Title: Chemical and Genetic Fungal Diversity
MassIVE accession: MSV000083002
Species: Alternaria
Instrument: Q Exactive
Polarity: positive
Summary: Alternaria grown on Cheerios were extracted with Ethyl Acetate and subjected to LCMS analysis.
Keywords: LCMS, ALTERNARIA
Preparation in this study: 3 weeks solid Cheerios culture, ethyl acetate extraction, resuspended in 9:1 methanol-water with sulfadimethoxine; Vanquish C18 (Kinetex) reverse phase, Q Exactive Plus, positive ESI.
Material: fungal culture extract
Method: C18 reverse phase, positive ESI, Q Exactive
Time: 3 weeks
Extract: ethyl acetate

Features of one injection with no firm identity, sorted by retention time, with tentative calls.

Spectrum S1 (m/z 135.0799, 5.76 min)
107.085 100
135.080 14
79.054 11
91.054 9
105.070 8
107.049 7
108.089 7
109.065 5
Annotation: C9H11O+; most likely C9H10O as [M+H]+. No structure assigned. Likely class: Benzene and substituted derivatives.
Peak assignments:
79.054 C6H7+ (C3H4O lost)
91.054 C7H7+ (C2H4O lost)
105.070 C8H9+ (CH2O lost)
107.049 C7H7O+ (C2H4 lost)
107.085 C8H11+ (CO lost)
109.065 C7H9O+ (C2H2 lost)
135.080 C9H11O+ precursor
Structure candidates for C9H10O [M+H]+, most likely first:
3,4-Dimethylbenzaldehyde, Cc1ccc(C=O)cc1C 0.15
2,4-Dimethylbenzaldehyde, Cc1ccc(C=O)c(C)c1 0.07
3,5-Dimethylbenzaldehyde, Cc1cc(C)cc(C=O)c1 0.04
other 0.74

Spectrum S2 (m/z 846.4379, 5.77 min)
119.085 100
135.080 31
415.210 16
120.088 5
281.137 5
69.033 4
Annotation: Tentatively Dimethyldibenzylidene sorbitol, Cc1ccc(C2OC3COC(c4ccc(C)c(C)c4)OC3C(C(O)CO)O2)cc1C or a related isomer (C24H30O6, [2M+NH4]+). Another ion of the same compound would help confirm this.
Peak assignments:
69.033 C4H5O+
119.085 C9H11+
135.080 C9H11O+
281.137 C15H21O5+
415.210 C24H31O6+

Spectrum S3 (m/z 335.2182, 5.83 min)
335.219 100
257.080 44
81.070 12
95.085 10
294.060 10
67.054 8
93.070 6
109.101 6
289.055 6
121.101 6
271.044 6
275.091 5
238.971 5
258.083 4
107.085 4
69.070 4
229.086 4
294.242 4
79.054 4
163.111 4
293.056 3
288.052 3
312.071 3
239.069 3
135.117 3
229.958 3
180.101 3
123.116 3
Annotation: Composition C18H32NaO4+; not identified further. This scan alone may not settle the call.

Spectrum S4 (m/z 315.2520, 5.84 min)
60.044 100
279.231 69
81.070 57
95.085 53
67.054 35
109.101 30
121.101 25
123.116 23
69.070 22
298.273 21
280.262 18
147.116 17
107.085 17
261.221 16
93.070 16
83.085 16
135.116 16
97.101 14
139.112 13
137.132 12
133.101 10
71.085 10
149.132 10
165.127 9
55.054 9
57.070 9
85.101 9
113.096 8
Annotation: Composition C18H35O4+; not identified further.
Peak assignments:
55.054 C4H7+
57.070 C4H9+
67.054 C5H7+
69.070 C5H9+
71.085 C5H11+
81.070 C6H9+
83.085 C6H11+
85.101 C6H13+
93.070 C7H9+
95.085 C7H11+
97.101 C7H13+
107.085 C8H11+
109.101 C8H13+
113.096 C7H13O+
121.101 C9H13+
123.116 C9H15+
133.101 C10H13+
135.116 C10H15+
137.132 C10H17+
139.112 C9H15O+
147.116 C11H15+
149.132 C11H17+
165.127 C11H17O+
261.221 C18H29O+ (3 H2O lost)
279.231 C18H31O2+ (2 H2O lost)

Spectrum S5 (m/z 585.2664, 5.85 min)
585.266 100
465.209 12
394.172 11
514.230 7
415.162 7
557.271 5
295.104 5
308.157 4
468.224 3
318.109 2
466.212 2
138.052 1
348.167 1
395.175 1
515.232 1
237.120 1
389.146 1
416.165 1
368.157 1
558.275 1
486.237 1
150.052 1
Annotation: C31H38N4NaO6+; most likely C31H38N4O6 as [M+Na]+. No structure assigned.
Peak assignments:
138.052 C5H9NNaO2+
150.052 C6H9NNaO2+
237.120 C10H18N2NaO3+
295.104 C15H16N2NaO3+
308.157 C13H23N3NaO4+
318.109 C18H17NNaO3+
348.167 C19H23N3NaO2+
368.157 C18H23N3NaO4+
394.172 C20H25N3NaO4+
465.209 C23H30N4NaO5+
468.224 C27H31N3NaO3+
514.230 C28H33N3NaO5+ (C3H5NO lost)
557.271 C30H38N4NaO5+ (CO lost)
585.266 C31H38N4NaO6+ precursor
Structure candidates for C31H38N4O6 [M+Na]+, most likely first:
CC1NC(=O)C(C(C)C)NC(=O)C2CCCN2C(=O)C(Cc2ccccc2)NC(=O)C(Cc2ccccc2)OC1=O (in silico) 0.12
other 0.88

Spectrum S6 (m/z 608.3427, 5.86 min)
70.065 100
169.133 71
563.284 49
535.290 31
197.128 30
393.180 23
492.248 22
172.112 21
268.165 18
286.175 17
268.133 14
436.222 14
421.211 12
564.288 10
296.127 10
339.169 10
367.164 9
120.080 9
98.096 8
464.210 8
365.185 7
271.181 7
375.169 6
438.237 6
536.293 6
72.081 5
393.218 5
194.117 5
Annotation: C33H46N5O6+; most likely C33H42N4O6 as [M+NH4]+. No structure assigned.
Peak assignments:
70.065 C4H8N+
72.081 C4H10N+
98.096 C6H12N+
120.080 C8H10N+
169.133 C9H17N2O+
172.112 C12H14N+
194.117 C11H16NO2+
197.128 C10H17N2O2+
268.133 C17H18NO2+
268.165 C13H22N3O3+
271.181 C17H23N2O+
286.175 C13H24N3O4+
296.127 C18H18NO3+
339.169 C20H23N2O3+
365.185 C22H25N2O3+
367.164 C21H23N2O4+
375.169 C23H23N2O3+
393.180 C23H25N2O4+
421.211 C25H29N2O4+
436.222 C25H30N3O4+
438.237 C25H32N3O4+
492.248 C28H34N3O5+
535.290 C30H39N4O5+ (C3H7NO lost)
563.284 C31H39N4O6+ (C2H7N lost)
Structure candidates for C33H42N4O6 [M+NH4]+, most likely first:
CC(C)C1NC(=O)C2CCCN2C(=O)C(Cc2ccccc2)NC(=O)C(Cc2ccccc2)OC(=O)C(C(C)C)NC1=O (in silico) 0.13
other 0.87

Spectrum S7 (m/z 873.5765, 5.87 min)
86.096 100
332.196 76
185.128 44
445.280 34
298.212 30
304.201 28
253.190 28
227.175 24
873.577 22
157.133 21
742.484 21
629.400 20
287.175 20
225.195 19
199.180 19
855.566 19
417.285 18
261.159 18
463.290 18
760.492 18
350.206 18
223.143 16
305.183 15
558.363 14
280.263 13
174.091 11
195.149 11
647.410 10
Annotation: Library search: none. Formula: undetermined. Precursor loses H2O to 855.566. Fragments with one fitting formula: 157.133 C8H17N2O+, 86.096 C5H12N+. Often a marker: 86.096 (leucine or isoleucine immonium); isomers are possible.

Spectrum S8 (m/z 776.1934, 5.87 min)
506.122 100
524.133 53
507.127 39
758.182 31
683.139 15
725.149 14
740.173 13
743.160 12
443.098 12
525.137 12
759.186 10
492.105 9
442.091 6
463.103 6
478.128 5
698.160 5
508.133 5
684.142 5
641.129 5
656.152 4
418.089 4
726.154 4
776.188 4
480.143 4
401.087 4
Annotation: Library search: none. Formula: undetermined. Precursor loses H2O to 758.182, 2 H2O to 740.173.

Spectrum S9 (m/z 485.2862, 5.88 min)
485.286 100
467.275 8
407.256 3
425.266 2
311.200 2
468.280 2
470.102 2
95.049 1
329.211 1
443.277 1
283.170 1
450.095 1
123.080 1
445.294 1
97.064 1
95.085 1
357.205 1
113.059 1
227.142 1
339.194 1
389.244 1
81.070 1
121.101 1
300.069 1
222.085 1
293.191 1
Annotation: C27H42NaO6+; most likely C27H42O6 as [M+Na]+. No structure assigned.
Peak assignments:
81.070 C6H9+
95.049 C6H7O+
95.085 C7H11+
97.064 C6H9O+
113.059 C6H9O2+
121.101 C9H13+
123.080 C8H11O+
227.142 C16H19O+
311.200 C21H27O2+
329.211 C21H29O3+
357.205 C22H29O4+
407.256 C27H35O3+ (H7NaO3 lost)
443.277 C25H40NaO5+ (C2H2O lost)
445.294 C27H41O5+ (HNaO lost)
467.275 C27H40NaO5+ (H2O lost)
485.286 C27H42NaO6+ precursor

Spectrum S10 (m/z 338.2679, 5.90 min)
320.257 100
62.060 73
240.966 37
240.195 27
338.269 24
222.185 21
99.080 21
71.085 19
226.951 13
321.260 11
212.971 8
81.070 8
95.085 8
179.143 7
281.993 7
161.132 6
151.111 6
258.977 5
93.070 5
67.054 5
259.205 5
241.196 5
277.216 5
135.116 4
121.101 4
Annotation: Likely the lipid NAE 18:3;O (C20H35NO3, [M+H]+).
Peak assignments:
62.060 C2H8NO+
67.054 C5H7+
71.085 C5H11+
81.070 C6H9+
93.070 C7H9+
95.085 C7H11+
99.080 C6H11O+
121.101 C9H13+
135.116 C10H15+
151.111 C10H15O+
161.132 C12H17+
179.143 C12H19O+
222.185 C14H24NO+
240.195 C14H26NO2+ (C6H10O lost)
259.205 C18H27O+ (C2H9NO2 lost)
277.216 C18H29O2+ (C2H7NO lost)
320.257 C20H34NO2+ (H2O lost)
338.269 C20H36NO3+ precursor

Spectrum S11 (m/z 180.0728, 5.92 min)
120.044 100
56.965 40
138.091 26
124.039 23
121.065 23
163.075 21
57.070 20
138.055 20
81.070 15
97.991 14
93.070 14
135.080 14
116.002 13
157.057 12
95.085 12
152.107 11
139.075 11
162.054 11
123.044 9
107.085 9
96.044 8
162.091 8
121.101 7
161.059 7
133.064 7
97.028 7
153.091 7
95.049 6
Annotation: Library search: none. Formula: undetermined. Fragments with one fitting formula: 107.085 C8H11+, 97.028 C5H5O2+, 96.044 C5H6NO+, 57.070 C4H9+.

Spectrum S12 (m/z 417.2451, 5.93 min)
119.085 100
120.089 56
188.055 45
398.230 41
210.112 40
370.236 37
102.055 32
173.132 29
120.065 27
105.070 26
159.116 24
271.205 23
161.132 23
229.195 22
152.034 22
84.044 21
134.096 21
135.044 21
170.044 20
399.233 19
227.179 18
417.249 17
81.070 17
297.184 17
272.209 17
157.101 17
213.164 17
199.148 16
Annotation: C24H34NO5+; most likely C24H33NO5 as [M+H]+. No structure assigned. What was isolated is the M+1 isotope of that ion.

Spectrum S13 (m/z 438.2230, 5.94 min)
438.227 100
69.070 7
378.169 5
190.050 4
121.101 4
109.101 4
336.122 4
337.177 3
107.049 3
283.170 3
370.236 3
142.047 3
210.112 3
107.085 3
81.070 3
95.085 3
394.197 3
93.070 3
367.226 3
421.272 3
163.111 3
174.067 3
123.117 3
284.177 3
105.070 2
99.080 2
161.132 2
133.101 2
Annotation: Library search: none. Formula: undetermined. Fragments with one fitting formula: 163.111 C11H15O+, 161.132 C12H17+, 133.101 C10H13+, 123.117 C9H15+, 121.101 C9H13+, 109.101 C8H13+, 107.085 C8H11+, 107.049 C7H7O+, 105.070 C8H9+, 99.080 C6H11O+, 95.085 C7H11+, 93.070 C7H9+, 81.070 C6H9+, 69.070 C5H9+.

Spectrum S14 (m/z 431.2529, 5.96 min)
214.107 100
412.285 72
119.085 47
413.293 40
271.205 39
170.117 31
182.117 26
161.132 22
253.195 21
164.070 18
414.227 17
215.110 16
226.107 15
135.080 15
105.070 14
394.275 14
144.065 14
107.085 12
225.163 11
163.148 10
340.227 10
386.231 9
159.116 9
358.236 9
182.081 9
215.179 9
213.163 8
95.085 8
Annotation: Ion formula probably C24H35N2O5+.
Peak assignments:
95.085 C7H11+
105.070 C8H9+
107.085 C8H11+
119.085 C9H11+
135.080 C9H11O+
144.065 C6H10NO3+
159.116 C12H15+
161.132 C12H17+
163.148 C12H19+
164.070 C9H10NO2+
170.117 C9H16NO2+
182.081 C9H12NO3+
182.117 C10H16NO2+
213.163 C16H21+
214.107 C10H16NO4+
215.179 C16H23+
225.163 C17H21+
226.107 C11H16NO4+
253.195 C19H25+
271.205 C19H27O+
340.227 C22H30NO2+ (C2H5NO3 lost)
358.236 C22H32NO3+ (C2H3NO2 lost)
386.231 C23H32NO4+ (CH3NO lost)
414.227 C24H32NO5+ (NH3 lost)

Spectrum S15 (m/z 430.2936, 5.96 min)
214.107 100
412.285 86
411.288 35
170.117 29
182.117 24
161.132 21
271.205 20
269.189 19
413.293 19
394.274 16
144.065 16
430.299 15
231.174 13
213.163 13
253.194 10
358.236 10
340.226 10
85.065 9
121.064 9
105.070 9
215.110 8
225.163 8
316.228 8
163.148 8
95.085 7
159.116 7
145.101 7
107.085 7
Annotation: [M+H]+ of C26H39NO4; best candidate, uncertain: CCC(C)c1c(O)c(C(=O)C2C3C(C)CC(C)CC3C=CC2C2(C)OC2C)c(O)n1C.
Peak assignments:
85.065 C5H9O+
95.085 C7H11+
105.070 C8H9+
107.085 C8H11+
121.064 C8H9O+
144.065 C6H10NO3+
145.101 C11H13+
159.116 C12H15+
161.132 C12H17+
163.148 C12H19+
170.117 C9H16NO2+
182.117 C10H16NO2+
213.163 C16H21+
214.107 C10H16NO4+
225.163 C17H21+
231.174 C16H23O+
253.194 C19H25+
269.189 C19H25O+
271.205 C19H27O+
340.226 C22H30NO2+ (C4H10O2 lost)
358.236 C22H32NO3+ (C4H8O lost)
394.274 C26H36NO2+ (2 H2O lost)
412.285 C26H38NO3+ (H2O lost)
430.299 C26H40NO4+ precursor
Structure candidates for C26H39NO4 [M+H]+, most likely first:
CCC(C)c1c(O)c(C(=O)C2C3C(C)CC(C)CC3C=CC2C2(C)OC2C)c(O)n1C 0.55
C=C(C(C)O)C1C=CC2CC(C)CC(C)C2C1C(O)=C1C(=O)C(C(C)CC)N(C)C1=O 0.06
CC1=CC2CC(C)CC(C)C2C(C(=O)C2=C(O)C(C(C)C)N(C)C2=O)C1C1(C)OC1C 0.05
CC(C)CC1C(=O)C(=C(O)C2C3C(C)CC(C)CC3C=CC2C2(C)OC2C)C(=O)N1C 0.03
other 0.31

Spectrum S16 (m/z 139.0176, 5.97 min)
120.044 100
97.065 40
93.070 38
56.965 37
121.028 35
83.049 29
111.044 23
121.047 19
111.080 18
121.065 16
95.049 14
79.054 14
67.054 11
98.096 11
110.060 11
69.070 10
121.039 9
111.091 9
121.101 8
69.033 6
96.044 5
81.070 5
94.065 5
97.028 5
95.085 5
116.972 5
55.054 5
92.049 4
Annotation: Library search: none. Formula: undetermined.

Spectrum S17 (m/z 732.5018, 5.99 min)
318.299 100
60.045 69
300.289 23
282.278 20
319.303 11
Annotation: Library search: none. Tentative formulas, best first: C42H70NO9+ 0.67. Top candidate: [M+H]+ of C42H69NO9. If C42H70NO9+: main product ions: 318.299 C18H40NO3+, 300.289 C18H38NO2+, 282.278 C18H36NO+, 60.045 C2H6NO+.

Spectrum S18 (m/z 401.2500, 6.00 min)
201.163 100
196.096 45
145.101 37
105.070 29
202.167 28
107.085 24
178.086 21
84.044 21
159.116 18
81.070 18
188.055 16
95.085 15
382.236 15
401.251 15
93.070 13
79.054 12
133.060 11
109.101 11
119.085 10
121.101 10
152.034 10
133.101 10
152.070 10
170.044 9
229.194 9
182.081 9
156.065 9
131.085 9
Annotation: Ion formula probably C24H34NO4+. What was isolated is the M+1 isotope of that ion.

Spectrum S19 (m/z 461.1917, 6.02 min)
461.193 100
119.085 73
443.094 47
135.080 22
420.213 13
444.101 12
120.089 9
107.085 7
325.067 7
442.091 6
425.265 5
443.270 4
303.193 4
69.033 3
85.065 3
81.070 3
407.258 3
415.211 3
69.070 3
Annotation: Ion formula probably C26H30NaO6+. This scan alone may not settle the call.
Peak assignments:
69.033 C4H5O+
69.070 C5H9+
81.070 C6H9+
85.065 C5H9O+
107.085 C8H11+
119.085 C9H11+
135.080 C9H11O+
325.067 C16H14NaO6+
461.193 C26H30NaO6+ precursor
